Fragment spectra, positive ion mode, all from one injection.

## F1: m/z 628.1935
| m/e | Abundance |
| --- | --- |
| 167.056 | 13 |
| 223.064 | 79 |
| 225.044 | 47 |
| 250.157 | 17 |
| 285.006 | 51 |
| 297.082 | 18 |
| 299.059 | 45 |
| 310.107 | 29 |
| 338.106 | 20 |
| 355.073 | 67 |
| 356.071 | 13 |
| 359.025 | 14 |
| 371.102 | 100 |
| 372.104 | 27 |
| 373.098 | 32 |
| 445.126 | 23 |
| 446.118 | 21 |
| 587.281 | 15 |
Likely siloxane background ion. This scan alone may not settle the call. Confidence 0.93. Retention 11.2 min.

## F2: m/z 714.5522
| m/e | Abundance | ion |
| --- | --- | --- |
| 233.228 | 3 |  |
| 245.228 | 4 | C18H29+ |
| 250.255 | 11 | C17H32N+ |
| 262.254 | 100 | C18H32N+ |
| 263.258 | 20 |  |
| 272.262 | 4 |  |
| 280.264 | 12 | C18H34NO+ |
| 504.477 | 6 | C33H62NO2+ |
| 516.477 | 19 | C34H62NO2+ |
| 517.481 | 6 |  |
| 518.488 | 6 |  |
| 534.488 | 40 | C34H64NO3+ |
| 535.491 | 14 |  |
| 552.498 | 4 | C34H66NO4+ |
| 696.542 | 56 | C40H74NO8+ |
| 697.546 | 25 |  |
| 698.546 | 5 |  |
Tentatively the lipid HexCer 34:2;O3 (C40H75NO9, [M+H]+). Confidence 0.52. Retention 11.6 min.

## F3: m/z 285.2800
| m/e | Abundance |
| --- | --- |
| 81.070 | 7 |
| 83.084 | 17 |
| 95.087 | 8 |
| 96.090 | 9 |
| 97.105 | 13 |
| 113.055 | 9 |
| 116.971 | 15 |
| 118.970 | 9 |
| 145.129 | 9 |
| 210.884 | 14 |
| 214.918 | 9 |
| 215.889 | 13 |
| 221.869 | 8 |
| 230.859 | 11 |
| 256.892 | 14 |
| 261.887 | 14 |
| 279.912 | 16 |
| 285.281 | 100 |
Ion formula probably C18H37O2+. This scan alone may not settle the call. Some main peaks are unassigned, so the spectrum may be mixed. Retention 11.1 min.

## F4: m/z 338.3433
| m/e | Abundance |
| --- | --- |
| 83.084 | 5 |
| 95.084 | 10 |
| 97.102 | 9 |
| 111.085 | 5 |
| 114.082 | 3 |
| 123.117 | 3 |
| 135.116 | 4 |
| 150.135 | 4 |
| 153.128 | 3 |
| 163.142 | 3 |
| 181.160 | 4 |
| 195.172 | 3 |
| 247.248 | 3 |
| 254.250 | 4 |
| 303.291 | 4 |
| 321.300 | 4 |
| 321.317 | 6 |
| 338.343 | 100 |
Tentatively the lipid FA 22:1 amide (C22H43NO, [M+H]+). Retention 11.3 min.

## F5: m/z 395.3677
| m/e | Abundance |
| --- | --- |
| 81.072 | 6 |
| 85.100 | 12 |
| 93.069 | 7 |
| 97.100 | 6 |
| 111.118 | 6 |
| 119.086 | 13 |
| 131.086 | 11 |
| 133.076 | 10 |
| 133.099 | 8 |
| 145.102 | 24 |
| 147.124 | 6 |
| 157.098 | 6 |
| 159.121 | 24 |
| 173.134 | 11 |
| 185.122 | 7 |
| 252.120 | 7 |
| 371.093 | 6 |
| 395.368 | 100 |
Ion formula probably C29H47+. This scan alone may not settle the call. Retention 11.3 min.

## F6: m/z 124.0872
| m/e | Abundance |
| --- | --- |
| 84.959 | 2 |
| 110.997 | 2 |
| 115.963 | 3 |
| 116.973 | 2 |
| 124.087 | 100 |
Ion formula probably C6H10N3+. Retention 11.1 min.

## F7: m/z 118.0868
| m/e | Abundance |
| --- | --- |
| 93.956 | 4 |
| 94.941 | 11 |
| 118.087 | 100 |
Ion formula probably C5H12NO2+. Retention 11.9 min.

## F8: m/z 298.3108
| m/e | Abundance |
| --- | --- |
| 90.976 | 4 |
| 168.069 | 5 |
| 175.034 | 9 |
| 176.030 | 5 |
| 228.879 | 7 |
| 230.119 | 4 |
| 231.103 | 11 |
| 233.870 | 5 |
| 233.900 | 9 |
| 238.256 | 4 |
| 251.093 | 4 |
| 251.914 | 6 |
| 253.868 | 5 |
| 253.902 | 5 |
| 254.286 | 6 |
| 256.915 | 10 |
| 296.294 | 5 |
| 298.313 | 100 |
Ion formula probably C19H40NO+. Retention 11.7 min.

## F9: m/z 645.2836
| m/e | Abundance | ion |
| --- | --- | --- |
| 137.012 | 3 |  |
| 215.030 | 2 | C10H8NaO4+ |
| 226.060 | 3 |  |
| 265.086 | 21 | C17H13O3+ |
| 293.161 | 4 | C13H25O7+ |
| 350.146 | 2 |  |
| 361.784 | 3 |  |
| 374.277 | 2 |  |
| 403.190 | 20 |  |
| 403.351 | 3 |  |
| 404.187 | 4 |  |
| 437.843 | 3 |  |
| 496.300 | 3 |  |
| 551.384 | 3 |  |
| 585.207 | 2 |  |
| 588.305 | 3 |  |
| 604.359 | 3 |  |
| 645.282 | 100 | precursor |
C39H42NaO7+; most likely C39H42O7 as [M+Na]+. No structure assigned. This ion alone may not settle the call. Confidence 0.77. Retention 11.1 min.

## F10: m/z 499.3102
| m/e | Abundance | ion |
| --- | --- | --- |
| 181.091 | 14 |  |
| 194.100 | 9 |  |
| 196.110 | 16 | C14H14N+ |
| 234.128 | 23 | C17H16N+ |
| 235.132 | 12 |  |
| 250.159 | 100 | C18H20N+ |
| 251.160 | 25 |  |
| 252.161 | 9 |  |
| 300.176 | 8 | C22H22N+ |
| 314.188 | 8 | C23H24N+ |
| 361.173 | 9 |  |
| 377.203 | 24 | C27H25N2+ |
| 378.209 | 7 |  |
| 399.341 | 8 |  |
| 467.246 | 10 |  |
| 483.278 | 11 | C35H35N2+ |
| 484.287 | 9 |  |
| 497.291 | 33 |  |
Ion formula probably C36H39N2+. Confidence 0.61. Retention 11.5 min.

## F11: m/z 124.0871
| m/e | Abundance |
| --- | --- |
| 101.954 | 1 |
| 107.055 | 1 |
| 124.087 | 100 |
Ion formula probably C6H10N3+. Retention 11.9 min.

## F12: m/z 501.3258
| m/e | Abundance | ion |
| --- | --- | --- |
| 220.114 | 6 |  |
| 234.130 | 10 |  |
| 235.135 | 14 |  |
| 250.160 | 100 | C18H20N+ |
| 251.163 | 17 |  |
| 501.329 | 5 | precursor |
Ion formula probably C36H41N2+. This scan alone may not settle the call. Confidence 0.73. Retention 11.4 min.

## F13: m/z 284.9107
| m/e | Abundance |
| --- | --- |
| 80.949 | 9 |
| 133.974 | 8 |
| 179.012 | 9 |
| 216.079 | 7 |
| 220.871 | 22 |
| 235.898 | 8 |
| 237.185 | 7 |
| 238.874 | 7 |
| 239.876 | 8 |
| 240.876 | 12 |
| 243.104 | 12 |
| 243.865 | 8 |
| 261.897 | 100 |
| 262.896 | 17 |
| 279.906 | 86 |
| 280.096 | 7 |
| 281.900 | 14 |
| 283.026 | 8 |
Likely inorganic or metal-containing ion. This scan alone may not settle the call. Confidence 0.73. Retention 12.0 min.

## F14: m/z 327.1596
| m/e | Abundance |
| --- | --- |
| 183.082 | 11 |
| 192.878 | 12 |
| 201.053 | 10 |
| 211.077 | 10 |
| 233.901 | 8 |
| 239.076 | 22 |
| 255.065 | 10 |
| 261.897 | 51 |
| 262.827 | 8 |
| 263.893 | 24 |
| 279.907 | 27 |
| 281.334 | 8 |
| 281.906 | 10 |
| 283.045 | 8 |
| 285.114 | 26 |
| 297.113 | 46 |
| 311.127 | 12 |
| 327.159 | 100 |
Ion formula probably C20H23O4+. This scan alone may not settle the call. Retention 11.8 min.

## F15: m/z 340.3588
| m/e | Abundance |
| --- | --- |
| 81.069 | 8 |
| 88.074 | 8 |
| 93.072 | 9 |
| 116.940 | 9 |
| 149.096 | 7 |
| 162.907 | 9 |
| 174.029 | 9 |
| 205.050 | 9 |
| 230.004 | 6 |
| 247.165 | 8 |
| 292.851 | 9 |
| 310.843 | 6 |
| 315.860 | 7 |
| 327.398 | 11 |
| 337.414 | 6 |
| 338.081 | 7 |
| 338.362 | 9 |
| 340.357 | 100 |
Ion formula probably C22H46NO+. This scan alone may not settle the call. Retention 11.8 min.

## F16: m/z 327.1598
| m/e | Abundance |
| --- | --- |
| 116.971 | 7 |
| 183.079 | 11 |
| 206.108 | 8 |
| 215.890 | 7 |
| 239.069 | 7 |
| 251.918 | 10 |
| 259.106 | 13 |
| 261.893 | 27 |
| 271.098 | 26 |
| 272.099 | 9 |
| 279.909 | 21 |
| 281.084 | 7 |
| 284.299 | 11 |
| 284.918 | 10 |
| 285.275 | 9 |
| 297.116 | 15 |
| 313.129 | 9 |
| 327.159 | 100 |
Composition C20H23O4+; not identified further. This scan alone may not settle the call. Retention 11.3 min.

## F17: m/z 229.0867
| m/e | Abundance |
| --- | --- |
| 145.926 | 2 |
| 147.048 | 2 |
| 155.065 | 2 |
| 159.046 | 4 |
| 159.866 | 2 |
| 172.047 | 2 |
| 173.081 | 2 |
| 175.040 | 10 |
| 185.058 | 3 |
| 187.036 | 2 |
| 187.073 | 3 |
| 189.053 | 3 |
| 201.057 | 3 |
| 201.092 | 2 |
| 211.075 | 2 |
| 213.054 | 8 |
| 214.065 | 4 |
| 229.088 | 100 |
Composition C14H13O3+; not identified further. Retention 11.8 min.

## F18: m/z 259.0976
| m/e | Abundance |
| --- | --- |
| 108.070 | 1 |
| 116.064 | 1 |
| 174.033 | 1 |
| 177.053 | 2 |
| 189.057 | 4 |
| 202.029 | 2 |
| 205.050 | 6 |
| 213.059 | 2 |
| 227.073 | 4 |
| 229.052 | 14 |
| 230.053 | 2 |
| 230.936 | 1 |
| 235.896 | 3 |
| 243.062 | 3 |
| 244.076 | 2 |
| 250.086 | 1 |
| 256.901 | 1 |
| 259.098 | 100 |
Ion formula probably C15H15O4+. Retention 11.5 min.

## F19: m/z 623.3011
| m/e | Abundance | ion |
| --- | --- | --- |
| 174.019 | 19 |  |
| 189.059 | 24 |  |
| 203.071 | 17 | C12H11O3+ |
| 217.119 | 16 |  |
| 227.927 | 14 |  |
| 243.101 | 16 | C15H15O3+ |
| 245.078 | 100 |  |
| 257.080 | 65 | C15H13O4+ |
| 259.084 | 16 |  |
| 276.043 | 15 |  |
| 313.145 | 51 | C19H21O4+ |
| 325.144 | 24 | C20H21O4+ |
| 431.110 | 15 | C25H19O7+ |
| 432.132 | 23 |  |
| 555.237 | 91 | C34H35O7+ |
| 556.249 | 20 |  |
| 557.229 | 15 | C37H33O5+ |
| 623.305 | 40 | precursor |
C39H43O7+; most likely C39H42O7 as [M+H]+. No structure assigned. This scan alone may not settle the call. Confidence 0.88. Retention 11.0 min.

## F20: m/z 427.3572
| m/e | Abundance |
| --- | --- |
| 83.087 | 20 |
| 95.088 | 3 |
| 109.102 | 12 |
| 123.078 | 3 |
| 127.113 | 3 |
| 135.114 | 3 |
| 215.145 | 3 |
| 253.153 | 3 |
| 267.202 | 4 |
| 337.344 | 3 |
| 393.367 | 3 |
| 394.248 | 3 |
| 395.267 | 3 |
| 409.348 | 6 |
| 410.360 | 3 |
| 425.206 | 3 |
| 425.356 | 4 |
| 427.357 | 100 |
Ion formula probably C29H47O2+. Retention 11.4 min.

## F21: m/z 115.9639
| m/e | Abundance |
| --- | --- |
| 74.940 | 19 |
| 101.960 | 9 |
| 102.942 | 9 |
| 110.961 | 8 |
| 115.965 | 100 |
Likely inorganic or metal-containing ion. Confidence 0.80. Retention 11.5 min.

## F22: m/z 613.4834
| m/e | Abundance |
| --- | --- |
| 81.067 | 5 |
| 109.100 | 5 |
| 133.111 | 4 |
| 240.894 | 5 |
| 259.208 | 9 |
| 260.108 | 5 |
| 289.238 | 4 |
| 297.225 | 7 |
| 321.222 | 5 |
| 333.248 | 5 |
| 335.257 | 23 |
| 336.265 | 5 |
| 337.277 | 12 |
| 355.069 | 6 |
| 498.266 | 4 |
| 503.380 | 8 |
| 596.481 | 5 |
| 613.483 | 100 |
Composition C39H65O5+; not identified further. This scan alone may not settle the call. Retention 11.2 min.

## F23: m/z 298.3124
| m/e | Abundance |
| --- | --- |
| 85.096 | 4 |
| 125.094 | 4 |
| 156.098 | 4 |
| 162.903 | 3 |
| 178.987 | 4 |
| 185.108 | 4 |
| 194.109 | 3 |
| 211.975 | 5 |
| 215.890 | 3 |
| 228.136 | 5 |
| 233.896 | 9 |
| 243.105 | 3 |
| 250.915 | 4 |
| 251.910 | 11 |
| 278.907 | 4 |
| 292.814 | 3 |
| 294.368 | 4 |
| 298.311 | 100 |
Ion formula probably C19H40NO+. This scan alone may not settle the call. Retention 11.1 min.

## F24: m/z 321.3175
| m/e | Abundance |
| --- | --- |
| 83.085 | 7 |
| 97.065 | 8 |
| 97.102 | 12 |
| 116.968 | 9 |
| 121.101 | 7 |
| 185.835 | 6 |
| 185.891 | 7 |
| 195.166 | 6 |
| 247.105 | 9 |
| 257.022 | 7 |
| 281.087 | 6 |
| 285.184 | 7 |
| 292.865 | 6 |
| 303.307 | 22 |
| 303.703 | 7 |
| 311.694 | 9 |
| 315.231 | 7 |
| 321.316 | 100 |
Ion formula probably C22H41O+. The call may need more than this one scan. Retention 11.4 min.

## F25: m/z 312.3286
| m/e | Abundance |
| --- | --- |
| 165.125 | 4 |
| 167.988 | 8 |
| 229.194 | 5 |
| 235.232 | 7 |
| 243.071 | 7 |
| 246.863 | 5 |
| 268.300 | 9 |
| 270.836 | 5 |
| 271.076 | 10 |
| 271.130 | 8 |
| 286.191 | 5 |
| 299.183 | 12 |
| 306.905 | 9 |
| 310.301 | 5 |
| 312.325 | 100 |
Ion formula probably C20H42NO+. This scan alone may not settle the call. Retention 11.3 min.

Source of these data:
Species: Citrus sinensis
Mass spectrometer: maXis 4G
Preparation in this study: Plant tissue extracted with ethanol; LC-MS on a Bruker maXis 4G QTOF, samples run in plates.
Strain: Hamlin
Genotype: rootstock: Swingle
Hlb disease rating: 3.5
Material: Roots
Data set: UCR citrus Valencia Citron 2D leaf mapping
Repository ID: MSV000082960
